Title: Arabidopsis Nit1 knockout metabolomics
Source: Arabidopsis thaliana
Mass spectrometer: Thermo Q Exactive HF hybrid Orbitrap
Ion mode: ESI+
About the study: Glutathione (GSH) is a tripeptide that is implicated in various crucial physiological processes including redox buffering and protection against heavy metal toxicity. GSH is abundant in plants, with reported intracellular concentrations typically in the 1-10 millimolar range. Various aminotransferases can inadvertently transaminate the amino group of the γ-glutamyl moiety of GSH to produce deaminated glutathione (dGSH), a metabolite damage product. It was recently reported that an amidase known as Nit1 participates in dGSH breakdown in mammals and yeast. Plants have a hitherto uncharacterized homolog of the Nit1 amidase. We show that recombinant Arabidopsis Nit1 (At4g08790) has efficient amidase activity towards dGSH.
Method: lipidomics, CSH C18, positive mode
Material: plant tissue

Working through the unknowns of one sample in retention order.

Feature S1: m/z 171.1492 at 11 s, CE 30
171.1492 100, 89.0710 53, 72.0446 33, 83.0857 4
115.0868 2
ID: C9H19N2O+; most likely C9H18N2O as [M+H]+. No structure assigned.
Annotated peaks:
- 72.0446 C3H6NO+
- 83.0857 C6H11+
- 89.0710 C3H9N2O+
- 115.0868 C5H11N2O+
- 171.1492 C9H19N2O+ (precursor)
Ranked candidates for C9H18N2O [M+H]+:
- 0.28 3-Cyclohexyl-1,1-dimethylurea, CN(C)C(=O)NC1CCCCC1
- 0.72 none of these

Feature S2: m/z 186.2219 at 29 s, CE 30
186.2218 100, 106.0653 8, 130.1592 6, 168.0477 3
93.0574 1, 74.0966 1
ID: Composition C12H28N+; not identified further. The spectrum may be mixed.

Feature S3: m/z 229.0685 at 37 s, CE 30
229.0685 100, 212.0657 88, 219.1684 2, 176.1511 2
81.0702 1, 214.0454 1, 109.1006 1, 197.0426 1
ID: C14H13OS+; most likely C14H12OS as [M+H]+. No structure assigned.
Annotated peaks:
- 212.0657 C14H12S+•
- 229.0685 C14H13OS+ (precursor)
Ranked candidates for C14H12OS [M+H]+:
- 0.17 2,8-dimethyldibenzothiophene 5-oxide, Cc1ccc2c(c1)-c1cc(C)ccc1S2=O
- 0.05 2-methyl-9H-thioxanthene 10-oxide, Cc1ccc2c(c1)Cc1ccccc1S2=O
- 0.03 2-methylsulfinyl-9H-fluorene, CS(=O)c1ccc2c(c1)Cc1ccccc1-2
- 0.03 3,7-dimethyldibenzothiophene 5-oxide, Cc1ccc2c(c1)S(=O)c1cc(C)ccc1-2
- 0.72 none of these

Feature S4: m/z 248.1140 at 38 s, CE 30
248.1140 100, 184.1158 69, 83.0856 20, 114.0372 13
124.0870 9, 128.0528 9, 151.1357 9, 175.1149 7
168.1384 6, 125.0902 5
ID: [M+H]+ of C11H21NOS2, probably 1-isothiocyanato-9-(methylsulfinyl)nonane, C[S+]([O-])CCCCCCCCCN=C=S. Class: Sulfoxides.
Annotated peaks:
- 83.0856 C6H11+
- 114.0372 C5H8NS+
- 128.0528 C6H10NS+
- 168.1384 C10H18NO+
- 175.1149 C9H19OS+
- 184.1158 C10H18NS+
- 248.1140 C11H22NOS2+ (precursor)
Ranked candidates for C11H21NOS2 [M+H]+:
- 0.71 1-isothiocyanato-9-(methylsulfinyl)nonane, C[S+]([O-])CCCCCCCCCN=C=S
- 0.29 none of these

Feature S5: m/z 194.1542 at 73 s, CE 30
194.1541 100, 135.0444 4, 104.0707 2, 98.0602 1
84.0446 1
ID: Tentative composition C12H20NO+. The call may need more than this one scan.

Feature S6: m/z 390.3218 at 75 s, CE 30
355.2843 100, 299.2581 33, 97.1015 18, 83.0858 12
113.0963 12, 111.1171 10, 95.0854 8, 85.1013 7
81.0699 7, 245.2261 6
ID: Probably MG 18:1;O, C21H40O5, as [M+NH4]+.
Annotated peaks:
- 81.0699 C6H9+
- 83.0858 C6H11+
- 85.1013 C6H13+
- 95.0854 C7H11+
- 97.1015 C7H13+
- 111.1171 C8H15+
- 113.0963 C7H13O+
- 245.2261 C18H29+
- 299.2581 C18H35O3+
- 355.2843 C21H39O4+

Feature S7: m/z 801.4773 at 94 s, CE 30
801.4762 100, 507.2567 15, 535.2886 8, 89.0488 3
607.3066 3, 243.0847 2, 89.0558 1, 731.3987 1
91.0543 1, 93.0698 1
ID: Small ions: 93.0698 C7H9+, 91.0543 C7H7+.

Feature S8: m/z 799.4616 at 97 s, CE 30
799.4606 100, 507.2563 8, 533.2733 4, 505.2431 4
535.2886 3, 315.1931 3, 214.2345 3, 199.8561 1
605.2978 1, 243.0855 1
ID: Tentative composition C43H68NaO12+.
Annotated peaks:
- 315.1931 C18H28NaO3+
- 505.2431 C27H37O9+
- 507.2563 C25H40NaO9+
- 533.2733 C27H42NaO9+
- 535.2886 C27H44NaO9+
- 605.2978 C32H45O11+
- 799.4606 C43H68NaO12+ (precursor)
Ranked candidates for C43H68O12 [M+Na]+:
- 0.15 CCC=CCC1C(=O)C=CC1CCCCCCCC(=O)OCC(COC1OC(CO)C(O)C(O)C1O)OC(=O)CCCCCC1C=CC(=O)C1CCCCC (in silico)
- 0.85 none of these

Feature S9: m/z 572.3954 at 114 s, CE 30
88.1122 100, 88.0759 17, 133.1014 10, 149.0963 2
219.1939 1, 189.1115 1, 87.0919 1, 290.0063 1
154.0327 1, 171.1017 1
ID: Small ions: 133.1014 C10H13+, 88.1122 C5H14N+, 88.0759 C4H10NO+.

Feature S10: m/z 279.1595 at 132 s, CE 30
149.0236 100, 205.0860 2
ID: Tentatively Dibutyl phthalate, CCCCOC(=O)c1ccccc1C(=O)OCCCC or a related isomer (C16H22O4, [M+H]+). Class: Benzene and substituted derivatives.
Annotated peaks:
- 149.0236 C8H5O3+
Ranked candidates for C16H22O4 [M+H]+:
- 0.48 Dibutyl phthalate, CCCCOC(=O)c1ccccc1C(=O)OCCCC
- 0.07 Diisobutyl phthalate, CC(C)COC(=O)c1ccccc1C(=O)OCC(C)C
- 0.05 Octyl hydrogen phthalate, CCCCCCCCOC(=O)c1ccccc1C(=O)O
- 0.04 MEHP, CCCCC(CC)COC(=O)c1ccccc1C(=O)O
- 0.36 none of these

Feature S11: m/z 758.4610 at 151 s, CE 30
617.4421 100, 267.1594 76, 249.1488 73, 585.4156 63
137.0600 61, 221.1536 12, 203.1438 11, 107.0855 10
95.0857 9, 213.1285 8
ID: Tentative composition C39H69NO11P+.
Annotated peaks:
- 95.0857 C7H11+
- 107.0855 C8H11+
- 137.0600 C8H9O2+
- 203.1438 C14H19O+
- 213.1285 C15H17O+
- 221.1536 C14H21O2+
- 249.1488 C15H21O3+
- 267.1594 C15H23O4+
- 585.4156 C36H57O6+
- 617.4421 C37H61O7+

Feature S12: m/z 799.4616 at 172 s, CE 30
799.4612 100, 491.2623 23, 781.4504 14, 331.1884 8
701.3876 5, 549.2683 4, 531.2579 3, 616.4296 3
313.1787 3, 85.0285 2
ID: Tentative composition C43H68NaO12+.
Annotated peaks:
- 85.0285 C4H5O2+
- 313.1787 C18H26NaO3+
- 331.1884 C18H28NaO4+
- 491.2623 C25H40NaO8+
- 531.2579 C27H40NaO9+
- 549.2683 C27H42NaO10+
- 701.3876 C37H58NaO11+
- 781.4504 C43H66NaO11+
- 799.4612 C43H68NaO12+ (precursor)

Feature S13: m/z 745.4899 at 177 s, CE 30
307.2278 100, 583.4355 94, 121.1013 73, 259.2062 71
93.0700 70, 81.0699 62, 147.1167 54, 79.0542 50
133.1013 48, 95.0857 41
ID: Neutral losses: C6H10O5 to 583.4355. Candidate ion formulas, none certain: C43H69O10+ (93% of fragment height). Top candidate: [M+H]+ of C43H68O10. Assuming C43H69O10+: fragments: 583.4355 C37H59O5+, 307.2278 C19H31O3+, 259.2062 C18H27O+, 147.1167 C11H15+, 133.1013 C10H13+, 95.0857 C7H11+, 93.0700 C7H9+, 81.0699 C6H9+, 79.0542 C6H7+.

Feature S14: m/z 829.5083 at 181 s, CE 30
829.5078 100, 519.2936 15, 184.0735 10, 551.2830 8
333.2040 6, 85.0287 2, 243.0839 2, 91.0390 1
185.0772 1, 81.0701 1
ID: Small ions: 91.0390 C3H7O3+, 85.0287 C4H5O2+, 81.0701 C6H9+.

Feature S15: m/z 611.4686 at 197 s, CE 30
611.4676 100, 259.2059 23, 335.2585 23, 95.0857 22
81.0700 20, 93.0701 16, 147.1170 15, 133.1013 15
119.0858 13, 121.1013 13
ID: Tentative composition C39H63O5+.
Annotated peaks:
- 81.0700 C6H9+
- 93.0701 C7H9+
- 95.0857 C7H11+
- 119.0858 C9H11+
- 133.1013 C10H13+
- 147.1170 C11H15+
- 259.2059 C18H27O+
- 335.2585 C21H35O3+
- 611.4676 C39H63O5+ (precursor)

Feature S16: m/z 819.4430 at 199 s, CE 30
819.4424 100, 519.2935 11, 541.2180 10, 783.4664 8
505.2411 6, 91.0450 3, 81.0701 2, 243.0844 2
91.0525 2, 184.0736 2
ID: Neutral losses: HCl to 783.4664. Small ions: 81.0701 C6H9+.

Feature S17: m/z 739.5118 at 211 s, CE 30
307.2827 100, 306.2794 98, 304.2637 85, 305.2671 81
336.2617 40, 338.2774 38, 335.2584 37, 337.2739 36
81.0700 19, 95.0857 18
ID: Composition C41H73NO8P+; not identified further. Class: Glycerophospholipids. The selected precursor is its M+1 isotope peak.

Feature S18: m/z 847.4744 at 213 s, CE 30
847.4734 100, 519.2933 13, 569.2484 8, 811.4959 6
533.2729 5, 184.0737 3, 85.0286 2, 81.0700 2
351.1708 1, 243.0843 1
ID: Small ions: 85.0286 C4H5O2+, 81.0700 C6H9+.

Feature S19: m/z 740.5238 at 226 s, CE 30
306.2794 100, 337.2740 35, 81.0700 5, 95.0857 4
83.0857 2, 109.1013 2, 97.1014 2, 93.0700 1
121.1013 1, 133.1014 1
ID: C41H75NO8P+; most likely C41H74NO8P as [M+H]+. No structure assigned. Class: Glycerophospholipids.
Annotated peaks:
- 81.0700 C6H9+
- 95.0857 C7H11+
- 306.2794 C20H36NO+
- 337.2740 C21H37O3+
Ranked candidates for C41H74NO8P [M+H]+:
- 0.30 LNAPE 18:2/N-18:2, CCCCCC=CCC=CCCCCCCCC(=O)NCCOP(=O)(O)OCC(O)COC(=O)CCCCCCCC=CCC=CCCCCC
- 0.70 none of these

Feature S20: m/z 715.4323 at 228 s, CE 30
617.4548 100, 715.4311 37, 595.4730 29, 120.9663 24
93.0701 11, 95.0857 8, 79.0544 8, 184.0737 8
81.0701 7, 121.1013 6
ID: Probably PA 36:6, C39H65O8P, as [M+Na]+.
Annotated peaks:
- 79.0544 C6H7+
- 81.0701 C6H9+
- 93.0701 C7H9+
- 95.0857 C7H11+
- 617.4548 C39H62NaO4+
- 715.4311 C39H65NaO8P+ (precursor)

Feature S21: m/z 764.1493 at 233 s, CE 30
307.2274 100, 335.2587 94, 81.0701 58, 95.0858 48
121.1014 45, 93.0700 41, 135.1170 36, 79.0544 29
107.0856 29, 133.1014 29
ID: Small ions: 135.1170 C10H15+, 133.1014 C10H13+, 107.0856 C8H11+, 95.0858 C7H11+, 93.0700 C7H9+, 81.0701 C6H9+, 79.0544 C6H7+. The spectrum may be mixed.

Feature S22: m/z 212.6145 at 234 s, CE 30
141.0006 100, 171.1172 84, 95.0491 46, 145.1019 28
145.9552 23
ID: Unknown.

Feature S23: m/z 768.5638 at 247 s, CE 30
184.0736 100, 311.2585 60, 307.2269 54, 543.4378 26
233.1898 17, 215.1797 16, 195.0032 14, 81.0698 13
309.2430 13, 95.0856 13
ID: Small ions: 95.0856 C7H11+, 81.0698 C6H9+.

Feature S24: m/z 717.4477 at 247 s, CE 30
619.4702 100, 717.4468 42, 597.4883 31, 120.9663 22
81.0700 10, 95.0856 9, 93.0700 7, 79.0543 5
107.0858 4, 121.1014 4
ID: C39H67NaO8P+; most likely C39H67O8P as [M+Na]+. No structure assigned. Class: Glycerophospholipids.
Annotated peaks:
- 79.0543 C6H7+
- 81.0700 C6H9+
- 93.0700 C7H9+
- 95.0856 C7H11+
- 619.4702 C39H64NaO4+
- 717.4468 C39H67NaO8P+ (precursor)

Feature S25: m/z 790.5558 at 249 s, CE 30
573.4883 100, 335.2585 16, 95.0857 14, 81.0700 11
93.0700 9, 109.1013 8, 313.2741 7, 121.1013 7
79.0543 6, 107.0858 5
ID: Small ions: 109.1013 C8H13+, 95.0857 C7H11+, 93.0700 C7H9+, 81.0700 C6H9+, 79.0543 C6H7+.

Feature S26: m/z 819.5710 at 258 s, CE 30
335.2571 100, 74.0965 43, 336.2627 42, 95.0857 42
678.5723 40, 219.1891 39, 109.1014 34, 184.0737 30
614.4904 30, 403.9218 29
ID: Small ions: 109.1014 C8H13+, 95.0857 C7H11+, 74.0965 C4H12N+.

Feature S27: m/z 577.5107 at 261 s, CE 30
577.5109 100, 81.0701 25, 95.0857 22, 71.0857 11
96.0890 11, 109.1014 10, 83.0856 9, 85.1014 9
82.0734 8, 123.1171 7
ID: Tentative composition C37H67O4+.

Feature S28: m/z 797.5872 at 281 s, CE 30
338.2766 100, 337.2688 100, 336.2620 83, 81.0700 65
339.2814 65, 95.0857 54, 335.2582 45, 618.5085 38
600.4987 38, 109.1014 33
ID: Tentative composition C45H83NO8P+. The selected precursor is its M+1 isotope peak.

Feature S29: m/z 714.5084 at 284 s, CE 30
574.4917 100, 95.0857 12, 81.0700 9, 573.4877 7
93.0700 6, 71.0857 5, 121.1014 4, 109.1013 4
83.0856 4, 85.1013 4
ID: Composition C39H73NO8P+; not identified further.

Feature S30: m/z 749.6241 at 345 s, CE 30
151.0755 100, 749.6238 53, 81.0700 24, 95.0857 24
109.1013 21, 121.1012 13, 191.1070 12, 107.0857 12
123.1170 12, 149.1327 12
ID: Tentative composition C53H81O2+. Class: Prenol lipids.
Annotated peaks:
- 81.0700 C6H9+
- 95.0857 C7H11+
- 107.0857 C8H11+
- 109.1013 C8H13+
- 123.1170 C9H15+
- 149.1327 C11H17+
- 151.0755 C9H11O2+
- 191.1070 C12H15O2+
- 749.6238 C53H81O2+ (precursor)
Ranked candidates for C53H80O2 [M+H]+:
- 0.23 Plastoquinone, CC(C)=CCCC(C)=CCCC(C)=CCCC(C)=CCCC(C)=CCCC(C)=CCCC(C)=CCCC(C)=CCCC(C)=CCC1=CC(=O)C(C)=C(C)C1=O
- 0.04 CC(C)=CCCC(C)=CCCC(C)=CCCC(C)=CCCC(C)=CCCC=C(C)CCC(C)=CCCC(C)=CCCC(C)=CCC1=CC(=O)C(C)=C(C)C1=O
- 0.73 none of these
